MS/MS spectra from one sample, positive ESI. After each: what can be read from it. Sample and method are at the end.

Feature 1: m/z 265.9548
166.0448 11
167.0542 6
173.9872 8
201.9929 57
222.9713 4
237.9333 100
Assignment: Reads as inorganic or metal-containing ion. A better scan would help confirm this. Eluted at 55.5 min. Energy setting: 35.

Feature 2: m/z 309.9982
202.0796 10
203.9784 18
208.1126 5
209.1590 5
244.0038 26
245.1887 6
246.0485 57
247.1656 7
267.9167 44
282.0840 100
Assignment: Reads as inorganic or metal-containing ion. A better scan would help confirm this. Eluted at 55.6 min. Energy setting: 35.

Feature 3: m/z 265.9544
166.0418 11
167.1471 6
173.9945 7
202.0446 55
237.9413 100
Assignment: Reads as inorganic or metal-containing ion. A better scan would help confirm this. Eluted at 55.6 min. Energy setting: 35.

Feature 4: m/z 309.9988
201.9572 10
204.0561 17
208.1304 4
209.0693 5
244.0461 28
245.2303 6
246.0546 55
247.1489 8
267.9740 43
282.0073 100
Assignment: Reads as inorganic or metal-containing ion. A better scan would help confirm this. Eluted at 55.6 min. Energy setting: 35.

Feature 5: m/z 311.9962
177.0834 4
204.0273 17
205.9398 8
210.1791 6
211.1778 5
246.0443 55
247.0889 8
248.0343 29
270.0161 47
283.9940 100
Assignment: Reads as inorganic or metal-containing ion. A better scan would help confirm this. Eluted at 55.5 min. Energy setting: 35.

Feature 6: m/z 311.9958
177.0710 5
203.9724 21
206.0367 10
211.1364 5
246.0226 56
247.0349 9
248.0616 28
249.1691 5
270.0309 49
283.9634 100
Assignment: Reads as inorganic or metal-containing ion. A better scan would help confirm this. Eluted at 55.5 min. Energy setting: 35.

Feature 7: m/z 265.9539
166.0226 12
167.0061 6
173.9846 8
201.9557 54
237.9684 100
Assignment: Reads as inorganic or metal-containing ion. A better scan would help confirm this. Eluted at 55.6 min. Energy setting: 35.

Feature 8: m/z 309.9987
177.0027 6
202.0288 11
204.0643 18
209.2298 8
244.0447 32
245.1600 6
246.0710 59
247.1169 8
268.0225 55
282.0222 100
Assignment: Reads as inorganic or metal-containing ion. A better scan would help confirm this. Eluted at 55.5 min. Energy setting: 35.

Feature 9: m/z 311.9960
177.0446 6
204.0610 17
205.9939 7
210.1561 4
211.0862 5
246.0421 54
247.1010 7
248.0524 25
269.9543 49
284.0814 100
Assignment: Reads as inorganic or metal-containing ion. A better scan would help confirm this. Eluted at 55.6 min. Energy setting: 35.

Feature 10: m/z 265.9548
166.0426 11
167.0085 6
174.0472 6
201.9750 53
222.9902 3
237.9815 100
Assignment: Reads as inorganic or metal-containing ion. A better scan would help confirm this. Eluted at 55.5 min. Energy setting: 35.

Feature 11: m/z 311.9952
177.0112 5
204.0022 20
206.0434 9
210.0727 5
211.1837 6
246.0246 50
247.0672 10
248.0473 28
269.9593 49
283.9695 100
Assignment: Reads as inorganic or metal-containing ion. A better scan would help confirm this. Eluted at 55.6 min. Energy setting: 35.

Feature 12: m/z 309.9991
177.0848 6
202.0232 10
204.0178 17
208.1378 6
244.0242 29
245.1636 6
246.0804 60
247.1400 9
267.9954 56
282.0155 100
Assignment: Reads as inorganic or metal-containing ion. A better scan would help confirm this. Eluted at 55.5 min. Energy setting: 35.

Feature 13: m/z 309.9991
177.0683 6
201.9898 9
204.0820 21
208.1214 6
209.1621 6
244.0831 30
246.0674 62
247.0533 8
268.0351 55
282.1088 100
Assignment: Reads as inorganic or metal-containing ion. A better scan would help confirm this. Eluted at 55.5 min. Energy setting: 35.

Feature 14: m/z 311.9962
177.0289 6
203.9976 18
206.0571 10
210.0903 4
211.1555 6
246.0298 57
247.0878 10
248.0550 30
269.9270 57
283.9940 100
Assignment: Reads as inorganic or metal-containing ion. A better scan would help confirm this. Eluted at 55.5 min. Energy setting: 35.

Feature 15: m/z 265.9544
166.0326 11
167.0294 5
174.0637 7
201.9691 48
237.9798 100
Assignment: Reads as inorganic or metal-containing ion. A better scan would help confirm this. Eluted at 55.5 min. Energy setting: 35.

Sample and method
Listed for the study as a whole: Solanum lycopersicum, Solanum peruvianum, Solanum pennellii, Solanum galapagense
MS platform: LTQ-FT (Thermo Fisher Scientific)
Run details: organism: Solanum galapagense; cultivar: LA1408; tissue: fruit
Dataset: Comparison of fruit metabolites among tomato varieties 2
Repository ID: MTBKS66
